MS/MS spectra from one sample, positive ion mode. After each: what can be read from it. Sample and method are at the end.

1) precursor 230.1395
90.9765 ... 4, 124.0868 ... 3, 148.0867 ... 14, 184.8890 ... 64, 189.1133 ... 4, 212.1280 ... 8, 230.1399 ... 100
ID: Tentative composition C11H20NO4+. The call may need more than this one scan. Observed at 509 s.

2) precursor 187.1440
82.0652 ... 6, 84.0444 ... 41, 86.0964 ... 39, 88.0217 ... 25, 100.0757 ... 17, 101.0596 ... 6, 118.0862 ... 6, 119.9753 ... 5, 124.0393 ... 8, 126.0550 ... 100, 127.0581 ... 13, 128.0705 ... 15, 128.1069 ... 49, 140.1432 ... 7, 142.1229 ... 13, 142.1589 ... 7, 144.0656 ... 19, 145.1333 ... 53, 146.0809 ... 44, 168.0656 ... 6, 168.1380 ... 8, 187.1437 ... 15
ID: C9H19N2O2+; most likely C9H18N2O2 as [M+H]+. No structure assigned. Likely class: Carboxylic acids and derivatives. Confidence 0.94. Observed at 515 s.
Possible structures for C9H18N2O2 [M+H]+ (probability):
  0.23 N-(5-acetamidopentyl)acetamide, CC(=O)NCCCCCNC(C)=O
  0.77 other
Peak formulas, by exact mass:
  m/z 187.1437 C9H19N2O2+ precursor
  m/z 145.1333 C7H17N2O+ (C2H2O lost)
  m/z 142.1229 C8H16NO+ (CH3NO lost)
  m/z 128.1069 C7H14NO+ (C2H5NO lost)
  m/z 128.0705 C6H10NO2+ (C3H9N lost)
  m/z 118.0862 C5H12NO2+ (C4H7N lost)
  m/z 101.0596 C5H9O2+ (C4H10N2 lost)
  m/z 100.0757 C5H10NO+ (C4H9NO lost)
  m/z 86.0964 C5H12N+
  m/z 84.0444 C4H6NO+
  m/z 82.0652 C5H8N+

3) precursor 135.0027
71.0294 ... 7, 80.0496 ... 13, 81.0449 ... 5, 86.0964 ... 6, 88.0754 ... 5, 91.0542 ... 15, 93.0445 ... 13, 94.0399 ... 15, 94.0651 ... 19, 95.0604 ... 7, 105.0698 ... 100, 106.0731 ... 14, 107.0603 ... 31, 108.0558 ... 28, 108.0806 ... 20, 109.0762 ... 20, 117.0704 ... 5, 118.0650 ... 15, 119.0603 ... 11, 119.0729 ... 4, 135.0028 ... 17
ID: Reads as inorganic or metal-containing ion. A better scan would help confirm this. Confidence 0.78. Observed at 501 s.

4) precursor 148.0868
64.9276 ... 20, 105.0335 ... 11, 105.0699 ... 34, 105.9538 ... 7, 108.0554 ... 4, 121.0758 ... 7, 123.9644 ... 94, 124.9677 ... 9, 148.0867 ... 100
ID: Tentative composition C8H10N3+. A better scan would help confirm this. Observed at 511 s.

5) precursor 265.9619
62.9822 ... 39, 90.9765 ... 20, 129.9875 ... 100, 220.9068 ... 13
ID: Reads as inorganic or metal-containing ion. Confidence 0.80. Observed at 508 s.

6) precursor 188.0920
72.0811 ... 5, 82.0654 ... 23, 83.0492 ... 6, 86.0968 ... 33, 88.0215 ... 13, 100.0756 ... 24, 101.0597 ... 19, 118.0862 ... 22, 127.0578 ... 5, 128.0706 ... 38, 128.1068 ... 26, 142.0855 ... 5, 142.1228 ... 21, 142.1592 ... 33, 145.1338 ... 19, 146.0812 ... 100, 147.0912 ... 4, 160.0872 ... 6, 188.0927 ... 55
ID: C8H14NO4+; most likely C8H13NO4 as [M+H]+. No structure assigned. Confidence 0.77. Observed at 502 s.
Peak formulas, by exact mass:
  m/z 188.0927 C8H14NO4+ precursor
  m/z 146.0812 C6H12NO3+ (C2H2O lost)
  m/z 142.0855 C7H12NO2+ (CH2O2 lost)
  m/z 128.0706 C6H10NO2+ (C2H4O2 lost)
  m/z 118.0862 C5H12NO2+ (C3H2O2 lost)
  m/z 101.0597 C5H9O2+ (C3H5NO2 lost)
  m/z 100.0756 C5H10NO+ (C3H4O3 lost)
  m/z 86.0968 C5H12N+
  m/z 83.0492 C5H7O+
  m/z 82.0654 C5H8N+
  m/z 72.0811 C4H10N+

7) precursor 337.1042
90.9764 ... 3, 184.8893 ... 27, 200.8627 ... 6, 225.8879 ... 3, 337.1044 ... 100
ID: The ion is C18H18NaO5+. This ion alone may not settle the call. Observed at 512 s.

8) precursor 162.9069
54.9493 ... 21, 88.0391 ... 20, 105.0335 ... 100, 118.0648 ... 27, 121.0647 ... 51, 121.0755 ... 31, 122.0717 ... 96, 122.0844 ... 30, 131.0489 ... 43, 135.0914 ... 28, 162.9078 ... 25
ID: No formula scored well. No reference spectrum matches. Observed at 517 s.

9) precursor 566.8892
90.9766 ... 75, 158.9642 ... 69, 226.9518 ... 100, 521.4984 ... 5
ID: Reads as inorganic or metal-containing ion. Confidence 0.80. Observed at 498 s.

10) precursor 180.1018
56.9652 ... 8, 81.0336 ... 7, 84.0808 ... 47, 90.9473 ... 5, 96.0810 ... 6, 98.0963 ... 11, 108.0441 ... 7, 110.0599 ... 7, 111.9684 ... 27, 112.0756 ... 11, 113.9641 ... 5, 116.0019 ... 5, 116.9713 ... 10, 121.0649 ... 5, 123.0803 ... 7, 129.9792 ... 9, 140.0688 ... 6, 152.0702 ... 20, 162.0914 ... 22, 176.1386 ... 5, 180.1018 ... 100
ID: C10H14NO2+; most likely C10H13NO2 as [M+H]+. No structure assigned. Confidence 0.77. Observed at 509 s.
Peak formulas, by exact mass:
  m/z 180.1018 C10H14NO2+ precursor
  m/z 162.0914 C10H12NO+ (H2O lost)
  m/z 152.0702 C8H10NO2+ (C2H4 lost)
  m/z 123.0803 C8H11O+ (C2H3NO lost)
  m/z 121.0649 C8H9O+ (C2H5NO lost)
  m/z 112.0756 C6H10NO+ (C4H4O lost)
  m/z 110.0599 C6H8NO+ (C4H6O lost)
  m/z 108.0441 C6H6NO+ (C4H8O lost)
  m/z 98.0963 C6H12N+ (C4H2O2 lost)
  m/z 96.0810 C6H10N+ (C4H4O2 lost)
  m/z 84.0808 C5H10N+ (C5H4O2 lost)
  m/z 81.0336 C5H5O+ (C5H9NO lost)

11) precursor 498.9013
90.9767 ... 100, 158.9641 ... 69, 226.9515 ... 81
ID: Likely salt cluster ion: C7H3O10F6Na6+. Confidence 0.96. Observed at 517 s.

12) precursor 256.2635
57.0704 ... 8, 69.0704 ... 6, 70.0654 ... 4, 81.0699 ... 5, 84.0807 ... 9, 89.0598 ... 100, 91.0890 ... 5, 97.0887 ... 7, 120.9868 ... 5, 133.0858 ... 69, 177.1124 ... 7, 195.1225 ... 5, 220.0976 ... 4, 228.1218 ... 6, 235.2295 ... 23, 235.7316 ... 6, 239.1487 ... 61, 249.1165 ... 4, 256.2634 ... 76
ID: Tentative composition C16H34NO+. A better scan would help confirm this. Much of the strong signal is not assigned to this ion. Observed at 500 s.

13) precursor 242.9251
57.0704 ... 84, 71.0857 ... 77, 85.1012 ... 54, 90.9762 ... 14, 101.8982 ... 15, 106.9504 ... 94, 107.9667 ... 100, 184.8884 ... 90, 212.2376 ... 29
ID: Reads as inorganic or metal-containing ion. Confidence 0.80. Observed at 495 s.

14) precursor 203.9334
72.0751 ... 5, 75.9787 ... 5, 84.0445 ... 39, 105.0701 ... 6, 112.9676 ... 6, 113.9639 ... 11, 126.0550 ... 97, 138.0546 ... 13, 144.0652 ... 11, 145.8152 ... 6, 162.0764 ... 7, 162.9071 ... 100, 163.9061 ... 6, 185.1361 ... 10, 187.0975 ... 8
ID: No formula scored well. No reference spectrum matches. Observed at 502 s.

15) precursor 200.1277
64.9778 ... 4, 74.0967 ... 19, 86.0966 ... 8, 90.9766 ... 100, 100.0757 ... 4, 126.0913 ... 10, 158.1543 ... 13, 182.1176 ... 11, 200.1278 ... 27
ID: Tentative composition C10H18NO3+. Much of the strong signal is not assigned to this ion. Observed at 514 s.

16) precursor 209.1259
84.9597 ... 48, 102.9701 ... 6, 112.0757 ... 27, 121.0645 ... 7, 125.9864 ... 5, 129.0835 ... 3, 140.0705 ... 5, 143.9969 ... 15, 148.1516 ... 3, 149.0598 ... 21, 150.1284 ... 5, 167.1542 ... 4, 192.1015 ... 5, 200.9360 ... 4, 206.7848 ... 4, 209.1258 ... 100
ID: The ion is C9H18N2NaO2+. This ion alone may not settle the call. Observed at 512 s.

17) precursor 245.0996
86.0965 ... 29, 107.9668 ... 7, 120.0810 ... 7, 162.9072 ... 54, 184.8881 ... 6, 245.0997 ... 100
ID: Low-mass fragments fit 120.0810 C8H10N+, 86.0965 C5H12N+. Often a marker: 86.0965 (leucine or isoleucine immonium); isomers are possible. No formula scored well. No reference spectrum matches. Observed at 503 s.

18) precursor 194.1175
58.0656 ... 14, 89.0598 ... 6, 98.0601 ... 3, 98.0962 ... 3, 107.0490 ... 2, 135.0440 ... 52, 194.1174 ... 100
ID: Tentatively (4-carboxyphenyl)methyl-trimethylazanium, C[N+](C)(C)Cc1ccc(C(=O)O)cc1 (C11H16NO2, [M]+). Confidence 0.56. Observed at 499 s.
Possible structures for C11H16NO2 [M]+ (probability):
  0.56 (4-carboxyphenyl)methyl-trimethylazanium, C[N+](C)(C)Cc1ccc(C(=O)O)cc1
  0.06 (3-carboxyphenyl)methyl-trimethylazanium, C[N+](C)(C)Cc1cccc(C(=O)O)c1
  0.38 other
Peak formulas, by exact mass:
  m/z 194.1174 C11H16NO2+ precursor
  m/z 135.0440 C8H7O2+ (C3H9N lost)
  m/z 107.0490 C7H7O+ (C4H9NO lost)
  m/z 98.0962 C6H12N+ (C5H4O2 lost)
  m/z 98.0601 C5H8NO+ (C6H8O lost)
  m/z 58.0656 C3H8N+

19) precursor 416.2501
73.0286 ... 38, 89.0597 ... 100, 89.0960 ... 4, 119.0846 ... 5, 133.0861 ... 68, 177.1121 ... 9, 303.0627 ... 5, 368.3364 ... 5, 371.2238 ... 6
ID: C17H38NO10+; most likely C17H34O10 as [M+NH4]+. No structure assigned. Likely class: Carboxylic acids and derivatives. Confidence 0.90. Observed at 505 s.
Possible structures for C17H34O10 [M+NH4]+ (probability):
  0.21 O=COCCOCCOCCOCCOCCOCCOCCOCCO (in silico)
  0.79 other
Peak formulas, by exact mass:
  m/z 177.1121 C8H17O4+
  m/z 133.0861 C6H13O3+
  m/z 119.0846 C9H11+
  m/z 89.0960 C5H13O+
  m/z 89.0597 C4H9O2+
  m/z 73.0286 C3H5O2+

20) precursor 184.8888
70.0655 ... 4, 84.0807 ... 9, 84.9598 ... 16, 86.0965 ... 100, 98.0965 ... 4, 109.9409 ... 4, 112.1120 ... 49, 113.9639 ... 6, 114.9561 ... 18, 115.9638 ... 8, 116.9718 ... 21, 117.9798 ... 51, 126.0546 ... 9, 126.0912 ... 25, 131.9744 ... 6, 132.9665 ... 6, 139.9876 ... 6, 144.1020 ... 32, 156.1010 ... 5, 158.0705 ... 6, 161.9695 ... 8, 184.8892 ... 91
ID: No formula scored well. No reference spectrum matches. Observed at 511 s.

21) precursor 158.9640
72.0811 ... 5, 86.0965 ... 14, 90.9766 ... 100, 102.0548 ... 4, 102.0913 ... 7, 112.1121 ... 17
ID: Reads as inorganic or metal-containing ion. A better scan would help confirm this. Confidence 0.78. Observed at 498 s.

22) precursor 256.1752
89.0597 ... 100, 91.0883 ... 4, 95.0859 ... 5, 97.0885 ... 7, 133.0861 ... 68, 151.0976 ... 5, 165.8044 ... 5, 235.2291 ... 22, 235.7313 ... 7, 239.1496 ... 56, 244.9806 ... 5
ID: Likely pentaethylene glycol, OCCOCCOCCOCCOCCO or a close isomer (C10H22O6, [M+NH4]+). Likely class: Organooxygen compounds. Confidence 0.73. Observed at 502 s.
Possible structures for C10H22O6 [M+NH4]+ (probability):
  0.44 pentaethylene glycol, OCCOCCOCCOCCOCCO
  0.56 other
Peak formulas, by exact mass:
  m/z 239.1496 C10H23O6+ (NH3 lost)
  m/z 133.0861 C6H13O3+
  m/z 95.0859 C7H11+
  m/z 89.0597 C4H9O2+

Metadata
Mass spectrometer: Q Exactive
Study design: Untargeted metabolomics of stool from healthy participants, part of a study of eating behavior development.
Method: C18 RP-UHPLC, Q Exactive, positive mode
Run type: blank
Study: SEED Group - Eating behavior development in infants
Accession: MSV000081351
